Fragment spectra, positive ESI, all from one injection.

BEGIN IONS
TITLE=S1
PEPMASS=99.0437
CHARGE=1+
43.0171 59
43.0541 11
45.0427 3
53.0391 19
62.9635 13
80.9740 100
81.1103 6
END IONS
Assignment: Likely formula C5H6O2 ([M+H]+, ion C5H7O2+). Some main peaks are unassigned, so the spectrum may be mixed. It comes off at 1.8 min.

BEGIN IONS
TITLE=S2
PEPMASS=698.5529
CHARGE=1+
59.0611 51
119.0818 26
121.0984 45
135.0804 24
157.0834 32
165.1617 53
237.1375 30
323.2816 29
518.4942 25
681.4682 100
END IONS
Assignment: Low-mass fragments fit 59.0611 C2H7N2+. It comes off at 1.8 min.

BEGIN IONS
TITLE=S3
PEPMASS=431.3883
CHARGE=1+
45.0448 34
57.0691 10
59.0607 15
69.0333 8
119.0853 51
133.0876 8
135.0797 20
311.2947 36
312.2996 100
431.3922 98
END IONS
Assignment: Candidate ion formulas, none certain: C29H51O2+ (53% of fragment height). Top candidate: [M+H]+ of C29H50O2. Under C29H51O2+: peaks explained: 311.2947 C20H39O2+, 135.0797 C9H11O+, 119.0853 C9H11+, 69.0333 C4H5O+, 57.0691 C4H9+. It comes off at 2.1 min.

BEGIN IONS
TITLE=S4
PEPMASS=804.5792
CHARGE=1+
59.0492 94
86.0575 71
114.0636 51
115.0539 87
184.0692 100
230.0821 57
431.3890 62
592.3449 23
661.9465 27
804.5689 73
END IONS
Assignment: Low-mass fragments fit 115.0539 C9H7+, 59.0492 C3H7O+. It comes off at 2.5 min.

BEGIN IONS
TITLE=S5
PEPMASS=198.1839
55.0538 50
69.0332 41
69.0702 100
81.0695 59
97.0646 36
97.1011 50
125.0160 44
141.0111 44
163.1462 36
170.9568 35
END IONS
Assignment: Tentative composition C12H24NO+. It comes off at 2.6 min.
Annotated peaks: m/z 97.1011 C7H13+ loss of C5H11NO | m/z 97.0646 C6H9O+ loss of C6H15N | m/z 81.0695 C6H9+ loss of C6H15NO | m/z 69.0702 C5H9+ loss of C7H15NO | m/z 69.0332 C4H5O+ loss of C8H19N | m/z 55.0538 C4H7+ loss of C8H17NO

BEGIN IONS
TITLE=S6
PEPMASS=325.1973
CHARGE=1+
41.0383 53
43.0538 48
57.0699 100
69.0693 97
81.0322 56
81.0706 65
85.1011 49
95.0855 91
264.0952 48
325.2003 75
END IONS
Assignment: Low-mass fragments fit 95.0855 C7H11+, 85.1011 C6H13+, 81.0706 C6H9+, 69.0693 C5H9+, 57.0699 C4H9+, 43.0538 C3H7+, 41.0383 C3H5+. It comes off at 2.6 min.

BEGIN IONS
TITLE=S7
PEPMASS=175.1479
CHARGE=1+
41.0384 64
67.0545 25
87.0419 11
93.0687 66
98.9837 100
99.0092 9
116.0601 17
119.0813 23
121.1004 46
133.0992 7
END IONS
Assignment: Tentative composition C13H19+. May be an in-source fragment. It comes off at 2.8 min.
Annotated peaks: m/z 121.1004 C9H13+ loss of C4H6 | m/z 93.0687 C7H9+ loss of C6H10 | m/z 67.0545 C5H7+ loss of C8H12 | m/z 41.0384 C3H5+ loss of C10H14

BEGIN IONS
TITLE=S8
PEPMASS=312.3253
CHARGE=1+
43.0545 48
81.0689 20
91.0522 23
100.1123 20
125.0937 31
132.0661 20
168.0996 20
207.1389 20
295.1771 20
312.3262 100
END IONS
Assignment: Low-mass fragments fit 100.1123 C6H14N+, 43.0545 C3H7+. It comes off at 2.9 min.

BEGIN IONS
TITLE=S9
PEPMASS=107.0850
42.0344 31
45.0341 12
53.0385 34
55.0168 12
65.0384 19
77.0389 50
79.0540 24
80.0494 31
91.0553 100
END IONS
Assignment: Tentative composition C8H11+. The call may need more than this one scan. It comes off at 3.0 min.
Annotated peaks: m/z 91.0553 C7H7+ loss of CH4 | m/z 79.0540 C6H7+ loss of C2H4 | m/z 77.0389 C6H5+ loss of C2H6 | m/z 65.0384 C5H5+ loss of C3H6 | m/z 53.0385 C4H5+ loss of C4H6

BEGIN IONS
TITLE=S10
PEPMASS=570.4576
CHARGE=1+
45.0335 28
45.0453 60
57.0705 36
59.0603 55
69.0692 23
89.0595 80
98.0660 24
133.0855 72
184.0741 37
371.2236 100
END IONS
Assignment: Low-mass fragments fit 89.0595 C4H9O2+, 69.0692 C5H9+, 59.0603 C2H7N2+, 57.0705 C4H9+, 45.0335 C2H5O+. Commonly read as 89.0595 (polyethylene glycol unit), though other structures fit. It comes off at 3.0 min.

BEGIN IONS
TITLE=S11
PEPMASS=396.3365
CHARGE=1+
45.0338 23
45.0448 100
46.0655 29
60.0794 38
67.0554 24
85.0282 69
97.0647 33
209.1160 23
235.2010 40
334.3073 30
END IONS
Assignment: Low-mass fragments fit 85.0282 C4H5O2+, 46.0655 C2H8N+, 45.0338 C2H5O+. Commonly read as 85.0282 (the acylcarnitine marker), though other structures fit. It comes off at 3.1 min.

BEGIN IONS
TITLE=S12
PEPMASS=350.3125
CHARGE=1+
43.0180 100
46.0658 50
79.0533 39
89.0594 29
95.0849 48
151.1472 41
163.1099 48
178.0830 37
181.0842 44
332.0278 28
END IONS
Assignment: Low-mass fragments fit 95.0849 C7H11+, 89.0594 C4H9O2+, 46.0658 C2H8N+, 43.0180 C2H3O+. Commonly read as 89.0594 (polyethylene glycol unit), though other structures fit. It comes off at 3.3 min.

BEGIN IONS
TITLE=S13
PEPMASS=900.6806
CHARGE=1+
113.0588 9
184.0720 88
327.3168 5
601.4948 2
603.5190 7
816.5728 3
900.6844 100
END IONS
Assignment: Tentative composition C54H95NO7P+. It comes off at 3.3 min.
Annotated peaks: m/z 900.6844 precursor | m/z 184.0720 C5H15NO4P+ | m/z 113.0588 C6H9O2+

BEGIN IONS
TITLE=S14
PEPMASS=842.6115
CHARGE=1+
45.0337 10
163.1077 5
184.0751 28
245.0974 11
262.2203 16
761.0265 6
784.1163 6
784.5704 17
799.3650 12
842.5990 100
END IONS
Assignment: Low-mass fragments fit 45.0337 C2H5O+. It comes off at 3.4 min.

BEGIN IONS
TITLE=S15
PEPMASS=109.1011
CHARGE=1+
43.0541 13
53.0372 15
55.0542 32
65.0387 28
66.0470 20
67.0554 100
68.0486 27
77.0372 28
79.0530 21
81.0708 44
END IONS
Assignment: Ion formula C8H13+; adduct and structure open. It comes off at 3.4 min.

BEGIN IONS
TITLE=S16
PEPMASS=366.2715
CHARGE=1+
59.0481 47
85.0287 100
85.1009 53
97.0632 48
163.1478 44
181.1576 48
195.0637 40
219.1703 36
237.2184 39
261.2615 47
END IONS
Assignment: Low-mass fragments fit 163.1478 C12H19+, 85.1009 C6H13+, 85.0287 C4H5O2+, 59.0481 C3H7O+. It comes off at 3.5 min.

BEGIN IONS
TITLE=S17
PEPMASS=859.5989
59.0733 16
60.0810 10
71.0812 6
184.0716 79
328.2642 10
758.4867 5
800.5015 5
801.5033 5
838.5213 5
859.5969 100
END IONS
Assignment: Tentatively the lipid PE 44:9 (C49H80NO8P, [M+NH4]+). It comes off at 3.5 min.
Annotated peaks: m/z 859.5969 precursor | m/z 328.2642 C22H34NO+ | m/z 184.0716 C9H12O4+• | m/z 60.0810 C3H10N+

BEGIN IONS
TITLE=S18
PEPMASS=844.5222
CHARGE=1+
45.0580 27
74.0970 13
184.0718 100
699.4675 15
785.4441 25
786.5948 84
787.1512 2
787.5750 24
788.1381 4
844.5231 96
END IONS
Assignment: Mass differences fit C3H9N to 785.4441. Low-mass fragments fit 74.0970 C4H12N+. It comes off at 3.6 min.

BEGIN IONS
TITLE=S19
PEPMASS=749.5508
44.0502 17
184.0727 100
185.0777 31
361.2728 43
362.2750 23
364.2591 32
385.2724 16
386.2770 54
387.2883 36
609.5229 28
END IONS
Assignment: Low-mass fragments fit 44.0502 C2H6N+. It comes off at 4.0 min.

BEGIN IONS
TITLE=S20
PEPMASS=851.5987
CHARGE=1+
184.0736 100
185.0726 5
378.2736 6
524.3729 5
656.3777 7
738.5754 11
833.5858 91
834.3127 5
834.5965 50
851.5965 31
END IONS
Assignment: Tentatively the lipid PC 40:6;O (C48H84NO9P, [M+H]+). What was isolated is the M+1 isotope of that ion. It comes off at 4.1 min.

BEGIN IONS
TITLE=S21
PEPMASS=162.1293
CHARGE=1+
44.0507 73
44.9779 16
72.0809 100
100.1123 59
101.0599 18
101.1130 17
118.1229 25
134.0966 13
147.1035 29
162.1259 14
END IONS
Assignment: Mass differences fit C2H4 to 134.0966. Low-mass fragments fit 134.0966 C9H12N+, 72.0809 C4H10N+. It comes off at 4.2 min.

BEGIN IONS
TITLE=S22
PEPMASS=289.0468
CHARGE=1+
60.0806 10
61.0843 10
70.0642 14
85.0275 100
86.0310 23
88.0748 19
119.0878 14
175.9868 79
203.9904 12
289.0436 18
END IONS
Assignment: Low-mass fragments fit 88.0748 C4H10NO+, 70.0642 C4H8N+, 60.0806 C3H10N+. It comes off at 4.2 min.

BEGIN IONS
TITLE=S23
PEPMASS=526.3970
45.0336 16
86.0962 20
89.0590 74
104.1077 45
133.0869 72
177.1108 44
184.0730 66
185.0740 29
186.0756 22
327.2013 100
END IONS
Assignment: Low-mass fragments fit 104.1077 C5H14NO+, 89.0590 C4H9O2+, 86.0962 C5H12N+, 45.0336 C2H5O+. Commonly read as 104.1077 (choline), 89.0590 (polyethylene glycol unit), though other structures fit. Candidate ion formulas, none certain: C26H56NO9+ (68% of fragment height). It comes off at 4.2 min.

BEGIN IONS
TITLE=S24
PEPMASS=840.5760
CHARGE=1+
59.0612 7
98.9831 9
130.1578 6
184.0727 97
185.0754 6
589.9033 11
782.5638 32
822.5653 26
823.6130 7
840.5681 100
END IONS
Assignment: Tentatively the lipid PC 38:5;O2 (C46H82NO10P, [M+H]+). It comes off at 4.3 min.
Annotated peaks: m/z 840.5681 precursor | m/z 822.5653 C46H81NO9P+ loss of H2O | m/z 782.5638 C44H81NO8P+ loss of C2H2O2 | m/z 184.0727 C5H15NO4P+ | m/z 130.1578 C8H20N+ | m/z 98.9831 H4O4P+

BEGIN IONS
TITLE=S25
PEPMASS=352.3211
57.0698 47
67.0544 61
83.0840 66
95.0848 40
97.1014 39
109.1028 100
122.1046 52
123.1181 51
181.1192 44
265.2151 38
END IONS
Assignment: Ion formula C22H42NO2+; adduct and structure open. Some main peaks are unassigned, so the spectrum may be mixed. It comes off at 4.3 min.

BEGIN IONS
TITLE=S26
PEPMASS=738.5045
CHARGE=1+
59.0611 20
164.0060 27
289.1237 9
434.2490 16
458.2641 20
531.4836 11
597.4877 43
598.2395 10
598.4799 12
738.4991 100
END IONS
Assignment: Tentatively the lipid PE 34:2 (C39H74NO8P, [M+Na]+). It comes off at 4.4 min.

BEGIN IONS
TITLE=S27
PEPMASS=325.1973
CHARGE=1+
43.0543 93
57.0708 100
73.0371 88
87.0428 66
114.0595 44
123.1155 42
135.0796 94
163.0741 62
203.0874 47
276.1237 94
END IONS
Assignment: Low-mass fragments fit 87.0428 C4H7O2+, 57.0708 C4H9+, 43.0543 C3H7+. It comes off at 4.4 min.

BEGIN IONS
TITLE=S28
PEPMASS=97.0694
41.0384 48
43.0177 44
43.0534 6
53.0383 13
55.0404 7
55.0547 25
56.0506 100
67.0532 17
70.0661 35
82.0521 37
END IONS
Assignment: Unknown. It comes off at 4.4 min.

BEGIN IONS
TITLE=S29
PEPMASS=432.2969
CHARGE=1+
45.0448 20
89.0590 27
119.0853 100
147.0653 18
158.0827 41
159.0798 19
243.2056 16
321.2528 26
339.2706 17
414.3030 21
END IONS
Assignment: Low-mass fragments fit 119.0853 C9H11+, 89.0590 C4H9O2+. Commonly read as 89.0590 (polyethylene glycol unit), though other structures fit. It comes off at 4.4 min.

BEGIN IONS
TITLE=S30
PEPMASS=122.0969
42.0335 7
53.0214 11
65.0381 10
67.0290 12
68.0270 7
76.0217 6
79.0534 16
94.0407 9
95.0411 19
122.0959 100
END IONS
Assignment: Likely formula C8H11N ([M+H]+, ion C8H12N+). It comes off at 4.5 min.

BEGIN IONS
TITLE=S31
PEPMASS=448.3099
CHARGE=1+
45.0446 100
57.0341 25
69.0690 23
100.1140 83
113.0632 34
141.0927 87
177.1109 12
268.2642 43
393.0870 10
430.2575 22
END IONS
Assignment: Low-mass fragments fit 69.0690 C5H9+, 57.0341 C3H5O+. It comes off at 4.5 min.

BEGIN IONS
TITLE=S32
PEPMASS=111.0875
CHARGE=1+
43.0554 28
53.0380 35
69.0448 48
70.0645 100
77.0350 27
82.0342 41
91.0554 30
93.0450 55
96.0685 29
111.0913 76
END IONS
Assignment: Unassigned. It comes off at 4.5 min.

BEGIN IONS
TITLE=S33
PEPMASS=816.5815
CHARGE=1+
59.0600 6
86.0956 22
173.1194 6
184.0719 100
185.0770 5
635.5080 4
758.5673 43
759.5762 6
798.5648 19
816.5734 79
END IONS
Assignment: Low-mass fragments fit 86.0956 C5H12N+, 59.0600 C2H7N2+. It comes off at 4.5 min.

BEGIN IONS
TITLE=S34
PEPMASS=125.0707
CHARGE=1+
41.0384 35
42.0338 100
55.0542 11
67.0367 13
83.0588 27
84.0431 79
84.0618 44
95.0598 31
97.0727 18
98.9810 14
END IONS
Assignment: Tentative composition C6H9N2O+. This scan alone may not settle the call. It comes off at 4.6 min.
Annotated peaks: m/z 95.0598 C5H7N2+ loss of CH2O | m/z 84.0431 C4H6NO+ loss of C2H3N | m/z 55.0542 C4H7+ loss of C2H2N2O | m/z 42.0338 C2H4N+ loss of C4H5NO | m/z 41.0384 C3H5+ loss of C3H4N2O

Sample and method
Sample origin: Homo sapiens
Mass spectrometer: 6545 Q-TOF LC/MS
Sample: dose: 2 uL injection
Project: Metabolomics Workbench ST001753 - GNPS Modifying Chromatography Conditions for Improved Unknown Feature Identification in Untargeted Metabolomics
